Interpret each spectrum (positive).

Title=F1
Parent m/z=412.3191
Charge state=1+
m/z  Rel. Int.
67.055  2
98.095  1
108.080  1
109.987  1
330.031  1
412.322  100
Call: Ion formula probably C27H42NO2+. Estimated probability 0.51. Observed at 97 s.
Chance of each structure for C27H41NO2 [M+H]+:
  0.10 Ebeinone, CC1CCC2C(C)C3=C(CN2C1)C1CC2C(CC(=O)C4CC(O)CCC42C)C1CC3
  0.90 none of these
Fragment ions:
  67.055 C5H7+
  98.095 C6H12N+
  108.080 C7H10N+
  412.322 precursor

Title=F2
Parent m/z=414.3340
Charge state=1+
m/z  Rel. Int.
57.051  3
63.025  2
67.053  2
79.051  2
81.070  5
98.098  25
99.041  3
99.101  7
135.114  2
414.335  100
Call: Ion formula probably C27H44NO2+. Estimated probability 0.57. Observed at 97 s.
Chance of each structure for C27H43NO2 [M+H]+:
  0.19 Ebeiedinone, CC1CCC2C(C)C3CCC4C(CC5C4CC(=O)C4CC(O)CCC45C)C3CN2C1
  0.15 Ziebeimine, CC1CCC2C(C)C3=C(CN2C1)C1CC2C(CC(O)C4CC(O)CCC42C)C1CC3
  0.07 CC1CCC2C(C)C3C(CC4C5CC=C6CC(O)CCC6(C)C5CCC43C)ON2C1
  0.59 none of these
Fragment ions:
  67.053 C5H7+
  81.070 C6H9+
  98.098 C6H12N+
  414.335 precursor

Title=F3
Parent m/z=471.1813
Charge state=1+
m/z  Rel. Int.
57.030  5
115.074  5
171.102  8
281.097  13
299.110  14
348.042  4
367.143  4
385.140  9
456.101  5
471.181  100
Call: [M+Na]+ of C20H32O11, probably CC(O)CC(=O)OC(C)CC(=O)OC(C)CC(=O)OC(C)CC(=O)OC(C)CC(=O)O. Likely class: Carboxylic acids and derivatives. A better scan would help confirm this. Estimated probability 0.73. Observed at 102 s.
Chance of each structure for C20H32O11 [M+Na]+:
  0.73 CC(O)CC(=O)OC(C)CC(=O)OC(C)CC(=O)OC(C)CC(=O)OC(C)CC(=O)O
  0.27 none of these
Fragment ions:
  115.074 C6H11O2+
  171.102 C9H15O3+
  281.097 C12H18NaO6+
  471.181 precursor

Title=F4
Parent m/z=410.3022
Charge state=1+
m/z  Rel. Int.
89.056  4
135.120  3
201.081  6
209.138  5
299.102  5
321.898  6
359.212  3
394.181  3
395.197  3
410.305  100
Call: Composition C27H40NO2+; not identified further. A better scan would help confirm this. Observed at 104 s.

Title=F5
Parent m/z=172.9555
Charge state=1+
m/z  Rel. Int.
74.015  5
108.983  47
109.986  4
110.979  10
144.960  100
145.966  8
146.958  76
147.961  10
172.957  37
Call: Ion formula probably C7H3Cl2O+. May be an in-source fragment. Estimated probability 0.86. Observed at 108 s.
Fragment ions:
  144.960 C6H3Cl2+ (CO lost)
  172.957 precursor

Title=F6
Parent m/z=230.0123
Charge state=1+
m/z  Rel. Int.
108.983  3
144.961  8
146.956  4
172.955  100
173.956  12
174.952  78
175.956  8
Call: Ion formula probably C10H10Cl2NO+. Likely class: Benzene and substituted derivatives. Estimated probability 0.88. Observed at 109 s.
Fragment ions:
  144.961 C6H3Cl2+ (C4H7NO lost)
  172.955 C7H3Cl2O+ (C3H7N lost)

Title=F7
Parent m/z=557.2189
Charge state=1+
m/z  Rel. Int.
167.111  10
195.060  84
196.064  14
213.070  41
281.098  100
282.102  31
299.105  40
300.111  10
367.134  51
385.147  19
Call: [M+Na]+ of C24H38O13, probably CC(O)CC(=O)OC(C)CC(=O)OC(C)CC(=O)OC(C)CC(=O)OC(C)CC(=O)OC(C)CC(=O)O. Likely class: Carboxylic acids and derivatives. Estimated probability 0.76. Observed at 110 s.
Chance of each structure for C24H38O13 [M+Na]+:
  0.76 CC(O)CC(=O)OC(C)CC(=O)OC(C)CC(=O)OC(C)CC(=O)OC(C)CC(=O)OC(C)CC(=O)O
  0.24 none of these
Fragment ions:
  195.060 C8H12NaO4+
  213.070 C17H9+

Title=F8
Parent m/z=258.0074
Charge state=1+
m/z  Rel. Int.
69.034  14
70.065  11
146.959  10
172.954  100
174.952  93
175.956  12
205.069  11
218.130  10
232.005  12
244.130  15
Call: Ion formula probably C11H10Cl2NO2+. Much of the strong signal is not assigned to this ion. Observed at 110 s.

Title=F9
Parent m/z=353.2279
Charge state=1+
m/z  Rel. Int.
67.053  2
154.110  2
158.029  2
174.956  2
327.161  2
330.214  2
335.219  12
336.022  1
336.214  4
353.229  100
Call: Ion formula probably C18H34NaO5+. A better scan would help confirm this. Observed at 112 s.

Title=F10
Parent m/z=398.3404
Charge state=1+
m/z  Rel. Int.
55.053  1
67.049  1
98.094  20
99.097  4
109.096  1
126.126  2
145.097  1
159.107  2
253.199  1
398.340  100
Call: Composition C27H44NO+; not identified further. A better scan would help confirm this. Observed at 115 s.

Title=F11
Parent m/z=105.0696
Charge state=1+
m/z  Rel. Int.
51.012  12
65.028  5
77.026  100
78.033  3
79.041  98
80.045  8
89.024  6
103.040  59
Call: Composition C8H9+; not identified further. A better scan would help confirm this. Observed at 119 s.

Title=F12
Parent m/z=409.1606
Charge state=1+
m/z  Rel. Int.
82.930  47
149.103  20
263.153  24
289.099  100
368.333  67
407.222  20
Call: Ion formula probably C22H26NaO6+. A better scan would help confirm this. Observed at 120 s.

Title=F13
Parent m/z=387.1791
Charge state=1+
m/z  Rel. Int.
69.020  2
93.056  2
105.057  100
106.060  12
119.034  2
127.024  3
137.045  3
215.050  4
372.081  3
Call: Ion formula probably C22H27O6+. A better scan would help confirm this. Much of the strong signal is not assigned to this ion. Observed at 120 s.

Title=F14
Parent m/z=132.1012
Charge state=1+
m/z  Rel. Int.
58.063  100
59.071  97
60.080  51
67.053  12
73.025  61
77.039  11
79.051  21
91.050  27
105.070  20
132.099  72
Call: Small ions: 60.080 C3H10N+. Observed at 125 s.

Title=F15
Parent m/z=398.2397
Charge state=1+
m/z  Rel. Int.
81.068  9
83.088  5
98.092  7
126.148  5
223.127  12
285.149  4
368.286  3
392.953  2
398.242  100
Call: [M+Na]+ of C21H33N3O3; best candidate, uncertain: CC(C)(C)C(=O)Nc1cc(NC(=O)C(C)(C)C)cc(NC(=O)C(C)(C)C)c1. This ion alone may not settle the call. Estimated probability 0.61. Observed at 126 s.
Fragment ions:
  285.149 C18H21O3+
  398.242 precursor

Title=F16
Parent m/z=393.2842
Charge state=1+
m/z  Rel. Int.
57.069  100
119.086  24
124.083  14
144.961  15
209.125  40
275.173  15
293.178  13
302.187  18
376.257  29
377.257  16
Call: Ion formula probably C21H37N4O3+. This ion alone may not settle the call. Estimated probability 0.70. Observed at 127 s.
Fragment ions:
  57.069 C4H9+
  119.086 C9H11+
  275.173 C16H23N2O2+
  376.257 C21H34N3O3+ (NH3 lost)
  377.257 C20H33N4O3+ (CH4 lost)

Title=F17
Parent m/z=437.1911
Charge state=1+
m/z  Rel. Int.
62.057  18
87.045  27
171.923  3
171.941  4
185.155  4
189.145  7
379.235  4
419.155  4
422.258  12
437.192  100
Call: Ion formula probably C24H30NaO6+. This ion alone may not settle the call. Observed at 129 s.

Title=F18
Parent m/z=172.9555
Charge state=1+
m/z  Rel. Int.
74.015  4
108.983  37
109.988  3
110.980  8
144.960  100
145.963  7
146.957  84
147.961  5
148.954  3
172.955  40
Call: Reads as inorganic or metal-containing ion. Estimated probability 0.80. Observed at 131 s.

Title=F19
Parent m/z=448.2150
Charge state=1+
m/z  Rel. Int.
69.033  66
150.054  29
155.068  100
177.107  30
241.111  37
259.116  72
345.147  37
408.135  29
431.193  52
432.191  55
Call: Composition C20H34NO10+; not identified further. Likely class: Carboxylic acids and derivatives. A better scan would help confirm this. Estimated probability 0.94. Observed at 131 s.
Fragment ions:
  69.033 C4H5O+
  150.054 C8H8NO2+
  259.116 C12H19O6+
  431.193 C20H31O10+ (NH3 lost)

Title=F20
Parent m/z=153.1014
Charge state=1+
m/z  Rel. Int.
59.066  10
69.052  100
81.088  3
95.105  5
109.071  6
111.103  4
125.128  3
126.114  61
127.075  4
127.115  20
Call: Ion formula probably C8H13N2O+. Much of the strong signal is not assigned to this ion. Observed at 133 s.

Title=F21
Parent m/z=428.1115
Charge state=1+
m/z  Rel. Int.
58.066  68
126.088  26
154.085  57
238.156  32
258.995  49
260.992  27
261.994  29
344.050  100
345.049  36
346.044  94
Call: Likely formula C19H23Cl2N3O4 ([M+H]+, ion C19H24Cl2N3O4+). Likely class: Benzene and substituted derivatives. A better scan would help confirm this. Estimated probability 0.81. Observed at 134 s.
Fragment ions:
  58.066 C3H8N+
  154.085 C8H12NO2+

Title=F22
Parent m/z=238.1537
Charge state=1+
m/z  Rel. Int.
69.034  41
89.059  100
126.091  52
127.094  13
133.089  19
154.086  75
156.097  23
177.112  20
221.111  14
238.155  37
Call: Ion formula probably C12H20N3O2+. Estimated probability 0.50. Observed at 134 s.
Fragment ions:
  69.034 C4H5O+
  126.091 C7H12NO+
  154.086 C8H12NO2+ (C4H8N2 lost)
  238.155 precursor

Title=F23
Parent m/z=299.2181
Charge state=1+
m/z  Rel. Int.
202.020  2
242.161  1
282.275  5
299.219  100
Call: Ion formula probably C17H31O4+. This ion alone may not settle the call. Observed at 137 s.

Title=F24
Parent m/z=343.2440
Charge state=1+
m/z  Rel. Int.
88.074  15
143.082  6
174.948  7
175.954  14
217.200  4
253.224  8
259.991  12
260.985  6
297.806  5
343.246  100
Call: Composition C17H36NaO5+; not identified further. This ion alone may not settle the call. Observed at 138 s.

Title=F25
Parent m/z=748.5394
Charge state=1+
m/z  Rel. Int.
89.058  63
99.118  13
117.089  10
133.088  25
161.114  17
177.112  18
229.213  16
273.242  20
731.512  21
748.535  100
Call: Composition C36H78NO14+; not identified further. Likely class: Organooxygen compounds. Estimated probability 0.93. Observed at 139 s.
Fragment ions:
  99.118 C7H15+
  117.089 C6H13O2+
  177.112 C8H17O4+
  229.213 C14H29O2+
  273.242 C16H33O3+
  731.512 C36H75O14+ (NH3 lost)
  748.535 precursor

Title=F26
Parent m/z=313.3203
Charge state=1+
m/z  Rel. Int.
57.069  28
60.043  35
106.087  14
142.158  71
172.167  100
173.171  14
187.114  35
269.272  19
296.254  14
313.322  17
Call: Likely formula C19H40N2O ([M+H]+, ion C19H41N2O+). A better scan would help confirm this. Estimated probability 0.72. Observed at 139 s.
Fragment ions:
  57.069 C4H9+
  60.043 C2H6NO+
  142.158 C9H20N+
  172.167 C10H22NO+
  313.322 precursor

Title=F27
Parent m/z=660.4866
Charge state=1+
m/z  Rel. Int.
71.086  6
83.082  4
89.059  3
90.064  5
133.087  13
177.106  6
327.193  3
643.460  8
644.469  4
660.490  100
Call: Ion formula probably C32H70NO12+. Observed at 140 s.

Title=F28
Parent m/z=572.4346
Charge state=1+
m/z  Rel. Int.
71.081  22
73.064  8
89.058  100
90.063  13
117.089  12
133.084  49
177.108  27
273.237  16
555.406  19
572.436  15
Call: Composition C28H62NO10+; not identified further. A better scan would help confirm this. Much of the strong signal is not assigned to this ion. Observed at 142 s.

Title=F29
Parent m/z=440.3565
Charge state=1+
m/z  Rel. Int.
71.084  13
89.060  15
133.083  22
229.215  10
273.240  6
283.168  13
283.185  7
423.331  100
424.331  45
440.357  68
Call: Likely formula C22H46O7 ([M+NH4]+, ion C22H50NO7+). Likely class: Organooxygen compounds. A better scan would help confirm this. Estimated probability 0.93. Observed at 143 s.
Chance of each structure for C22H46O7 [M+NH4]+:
  0.41 CCCCCCCCCCOCCOCCOCCOCCOCCOCCO
  0.05 CC(C)CCCCCCCOCCOCCOCCOCCOCCOCCO
  0.54 none of these
Fragment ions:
  71.084 C5H11+
  89.060 C4H9O2+
  229.215 C14H29O2+
  423.331 C22H47O7+ (NH3 lost)
  440.357 precursor

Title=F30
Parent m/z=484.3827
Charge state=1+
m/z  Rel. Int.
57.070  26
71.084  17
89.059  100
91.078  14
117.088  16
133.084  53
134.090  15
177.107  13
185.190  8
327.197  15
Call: Tentatively CCCCCCCCCCOCCOCCOCCOCCOCCOCCOCCO or a related isomer (C24H50O8, [M+NH4]+). Likely class: Organooxygen compounds. Estimated probability 0.65. Observed at 143 s.
Chance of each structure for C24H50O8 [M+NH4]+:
  0.65 CCCCCCCCCCOCCOCCOCCOCCOCCOCCOCCO
  0.35 none of these
Fragment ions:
  57.070 C4H9+
  71.084 C5H11+
  89.059 C4H9O2+
  133.084 C6H13O3+
  185.190 C12H25O+

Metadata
Sample origin: Antarctic bacteria
Acquired on: Agilent QTOF
Study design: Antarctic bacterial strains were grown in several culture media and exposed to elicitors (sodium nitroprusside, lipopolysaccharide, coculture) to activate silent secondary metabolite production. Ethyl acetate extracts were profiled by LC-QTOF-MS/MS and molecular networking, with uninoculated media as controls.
Medium: ISP4
Treatment: sodium nitroprusside (SNP)
Project: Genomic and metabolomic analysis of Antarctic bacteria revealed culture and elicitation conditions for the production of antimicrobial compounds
